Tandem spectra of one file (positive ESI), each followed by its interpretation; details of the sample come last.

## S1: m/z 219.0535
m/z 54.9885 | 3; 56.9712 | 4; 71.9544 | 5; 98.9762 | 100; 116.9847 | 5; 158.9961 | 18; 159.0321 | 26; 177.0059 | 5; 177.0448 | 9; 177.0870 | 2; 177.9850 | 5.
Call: Likely metal adduct ion. Retention time: 298 s.

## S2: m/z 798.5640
m/z 184.0736 | 22 (C5H15NO4P+); 604.4702 | 2 (C33H67NO6P+); 604.4883 | 3 (C37H67NO3P+); 738.4131 | 2; 778.0273 | 1; 779.5811 | 1; 780.5515 | 49 (C44H79NO8P+); 780.6173 | 2; 798.5638 | 100 (C44H81NO9P+ (precursor)).
Call: C44H81NO9P+; most likely C44H80NO9P as [M+H]+. No structure assigned. Likely class: Glycerophospholipids. Retention time: 295 s.

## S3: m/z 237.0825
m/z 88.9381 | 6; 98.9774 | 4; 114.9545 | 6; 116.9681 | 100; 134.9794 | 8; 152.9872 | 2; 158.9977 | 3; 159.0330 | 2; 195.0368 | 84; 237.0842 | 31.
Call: Likely calcium adduct ion: CaC8H21O3S+. Retention time: 311 s.

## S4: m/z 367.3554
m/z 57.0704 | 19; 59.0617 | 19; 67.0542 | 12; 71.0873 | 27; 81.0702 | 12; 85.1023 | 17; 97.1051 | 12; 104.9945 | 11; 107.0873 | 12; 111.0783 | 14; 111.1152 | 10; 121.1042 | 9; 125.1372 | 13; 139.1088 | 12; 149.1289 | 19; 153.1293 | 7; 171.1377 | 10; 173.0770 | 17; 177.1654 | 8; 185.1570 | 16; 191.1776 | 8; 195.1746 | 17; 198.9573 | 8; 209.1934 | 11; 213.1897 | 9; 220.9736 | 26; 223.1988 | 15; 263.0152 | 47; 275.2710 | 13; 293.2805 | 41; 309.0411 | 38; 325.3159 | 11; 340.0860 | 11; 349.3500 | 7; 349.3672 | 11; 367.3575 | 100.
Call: Tentative composition C24H47O2+. Some main peaks are unassigned, so the spectrum may be mixed. Retention time: 299 s.

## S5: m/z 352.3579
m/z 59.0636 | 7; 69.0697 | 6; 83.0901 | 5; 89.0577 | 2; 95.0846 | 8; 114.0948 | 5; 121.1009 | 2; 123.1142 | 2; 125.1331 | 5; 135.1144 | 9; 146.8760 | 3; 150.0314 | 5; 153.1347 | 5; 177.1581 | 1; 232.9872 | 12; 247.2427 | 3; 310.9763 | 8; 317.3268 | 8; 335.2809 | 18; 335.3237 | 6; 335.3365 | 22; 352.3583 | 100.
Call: Tentative composition C23H46NO+. This scan alone may not settle the call. Retention time: 304 s.

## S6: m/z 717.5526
m/z 97.0654 | 1; 122.0525 | 1; 124.9963 | 1; 184.0727 | 24 (C5H15NO4P+); 195.0382 | 3; 221.0886 | 1; 282.2795 | 1; 283.2769 | 2 (C17H35N2O+); 305.0812 | 1; 383.2400 | 13; 384.2540 | 7; 467.3728 | 2; 468.3756 | 13; 595.3435 | 2; 611.1462 | 4; 627.2442 | 2; 657.3226 | 4; 682.5651 | 1; 717.5526 | 100 (C39H78N2O7P+ (precursor)).
Call: Tentative composition C39H78N2O7P+. Retention time: 305 s.

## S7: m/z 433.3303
m/z 57.0714 | 10; 71.0866 | 19 (C5H11+); 85.1024 | 18 (C6H13+); 99.1156 | 3; 121.0285 | 1; 127.1481 | 9 (C9H19+); 141.1645 | 11 (C10H21+); 149.0232 | 54 (C8H5O3+); 167.0345 | 1; 195.0340 | 6; 221.0087 | 1; 239.0016 | 4; 275.1628 | 11; 289.1803 | 12 (C18H25O3+); 293.1724 | 3; 307.1925 | 3 (C18H27O4+); 314.9932 | 1; 329.0106 | 2; 373.0072 | 1; 416.2551 | 2; 433.3317 | 100 (C27H45O4+ (precursor)).
Call: C27H45O4+; most likely C27H44O4 as [M+H]+. No structure assigned. Likely class: Benzene and substituted derivatives. Retention time: 314 s.
Ranked candidates for C27H44O4 [M+H]+: 0.30 2-O-decyl 1-O-nonyl benzene-1,2-dicarboxylate, CCCCCCCCCCOC(=O)c1ccccc1C(=O)OCCCCCCCCC | 0.03 CC(C)CCCCCCCOC(=O)c1ccccc1C(=O)OCCCCCCC(C)C | 0.03 CC(CCCOC(=O)c1ccccc1C(=O)OCCC(C)CC(C)(C)C)CC(C)(C)C (in silico) | 0.64 other

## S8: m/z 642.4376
m/z 105.0700 | 18 (C8H9+); 385.2941 | 6 (C22H41O5+); 505.3503 | 7 (C30H49O6+); 519.3267 | 3; 607.3912 | 2; 625.4089 | 100 (C38H57O7+); 642.4363 | 41 (C38H60NO7+ (precursor)).
Call: Tentative composition C38H60NO7+. Retention time: 302 s.
Ranked candidates for C38H56O7 [M+NH4]+: 0.10 CCCCCCCCCCCCCCCC(=O)OCC(O)C1OC(c2ccc(C)cc2)OC2COC(c3ccc(C)cc3)OC21 (in silico) | 0.90 other

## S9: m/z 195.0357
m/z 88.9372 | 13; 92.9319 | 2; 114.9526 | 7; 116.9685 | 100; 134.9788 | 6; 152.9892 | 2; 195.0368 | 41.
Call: Likely inorganic or metal-containing ion. Retention time: 303 s.

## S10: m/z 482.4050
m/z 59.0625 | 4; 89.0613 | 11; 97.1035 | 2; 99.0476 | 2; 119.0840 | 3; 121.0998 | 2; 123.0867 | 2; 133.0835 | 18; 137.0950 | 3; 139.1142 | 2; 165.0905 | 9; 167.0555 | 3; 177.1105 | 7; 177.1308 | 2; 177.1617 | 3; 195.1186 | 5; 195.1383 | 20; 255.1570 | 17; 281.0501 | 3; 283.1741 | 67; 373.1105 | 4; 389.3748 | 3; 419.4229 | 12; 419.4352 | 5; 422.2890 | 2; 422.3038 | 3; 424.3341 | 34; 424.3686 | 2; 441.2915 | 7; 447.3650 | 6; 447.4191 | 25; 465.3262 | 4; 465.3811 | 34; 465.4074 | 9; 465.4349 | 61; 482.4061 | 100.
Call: The ion is C25H56NO7+. This scan alone may not settle the call. Retention time: 312 s.

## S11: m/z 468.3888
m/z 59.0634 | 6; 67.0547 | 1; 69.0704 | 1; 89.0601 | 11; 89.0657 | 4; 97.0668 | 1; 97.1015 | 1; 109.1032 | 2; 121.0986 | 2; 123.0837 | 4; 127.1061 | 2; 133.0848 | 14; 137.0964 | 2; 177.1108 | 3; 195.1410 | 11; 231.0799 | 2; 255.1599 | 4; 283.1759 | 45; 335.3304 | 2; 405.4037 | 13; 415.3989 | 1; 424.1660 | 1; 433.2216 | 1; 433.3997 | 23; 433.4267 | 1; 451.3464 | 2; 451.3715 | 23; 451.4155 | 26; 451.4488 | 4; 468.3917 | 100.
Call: C24H54NO7+; most likely C24H50O7 as [M+NH4]+. No structure assigned. Retention time: 296 s.

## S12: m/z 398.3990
m/z 57.0745 | 11; 59.0614 | 8; 71.0863 | 6 (C5H11+); 83.0840 | 10; 85.1045 | 9; 97.1014 | 11 (C7H13+); 99.1156 | 8; 113.1338 | 6 (C8H17+); 123.1152 | 6; 125.0970 | 13 (C8H13O+); 135.1173 | 10 (C10H15+); 139.1126 | 8 (C9H15O+); 163.1494 | 9 (C12H19+); 167.1439 | 9 (C11H19O+); 171.1360 | 10; 177.1650 | 5 (C13H21+); 181.1589 | 9 (C12H21O+); 185.1484 | 6; 191.1791 | 5 (C14H23+); 195.1777 | 19; 199.1679 | 9; 209.1950 | 7; 227.2022 | 18 (C14H27O2+); 241.2125 | 13; 255.2296 | 14; 269.2554 | 7; 283.2634 | 18 (C18H35O2+); 293.9790 | 6; 297.2804 | 4; 325.3076 | 13; 345.3474 | 6; 363.3166 | 4; 363.3591 | 10; 363.3699 | 6; 381.3733 | 100 (C25H49O2+); 398.4001 | 31 (C25H52NO2+ (precursor)).
Call: Tentative composition C25H52NO2+. Retention time: 311 s.

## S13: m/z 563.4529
m/z 59.0633 | 3; 123.0545 | 2; 195.0366 | 15; 196.0372 | 2; 207.1139 | 13 (C11H15N2O2+); 224.1370 | 6; 237.0894 | 4; 308.1958 | 66 (C16H26N3O3+); 462.3670 | 10 (C27H48N3O3+); 502.8977 | 2; 528.4194 | 15 (C32H54N3O3+); 545.4946 | 5; 546.4280 | 100 (C32H56N3O4+).
Call: Tentative composition C32H59N4O4+. Retention time: 298 s.

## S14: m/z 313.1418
m/z 91.0553 | 74 (C7H7+); 119.0896 | 6; 121.0280 | 4 (C7H5O2+); 149.0235 | 100 (C8H5O3+); 205.0864 | 36 (C12H13O3+); 239.0632 | 20.
Call: Likely Benzyl butyl phthalate, CCCCOC(=O)c1ccccc1C(=O)OCc1ccccc1 or a close isomer (C19H20O4, [M+H]+). Likely class: Benzene and substituted derivatives. Retention time: 293 s.
Ranked candidates for C19H20O4 [M+H]+: 0.45 Benzyl butyl phthalate, CCCCOC(=O)c1ccccc1C(=O)OCc1ccccc1 | 0.55 other

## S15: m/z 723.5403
m/z 500.4809 | 1; 540.4727 | 21; 664.4659 | 26 (C36H68NNaO6P+); 723.5391 | 100 (C39H77N2NaO6P+ (precursor)).
Call: A weak lead: SM 34:2;O2, C39H77N2O6P, [M+Na]+. Retention time: 318 s.

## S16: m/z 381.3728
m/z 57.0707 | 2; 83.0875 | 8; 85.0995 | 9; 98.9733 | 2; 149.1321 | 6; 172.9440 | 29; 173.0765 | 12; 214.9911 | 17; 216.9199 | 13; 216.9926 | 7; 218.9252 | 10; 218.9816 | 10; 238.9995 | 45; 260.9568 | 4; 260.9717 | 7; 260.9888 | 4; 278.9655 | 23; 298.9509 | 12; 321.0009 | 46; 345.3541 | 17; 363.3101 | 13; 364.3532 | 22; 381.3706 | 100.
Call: Tentative composition C25H49O2+. Another ion of the same compound would help confirm this. Some main peaks are unassigned, so the spectrum may be mixed. Retention time: 309 s.

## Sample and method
Organism or sample type: Mus musculus
This injection: genotype: db/db diabetic; method: positive ion mode; health: diabetic; material: Plasma
Dataset: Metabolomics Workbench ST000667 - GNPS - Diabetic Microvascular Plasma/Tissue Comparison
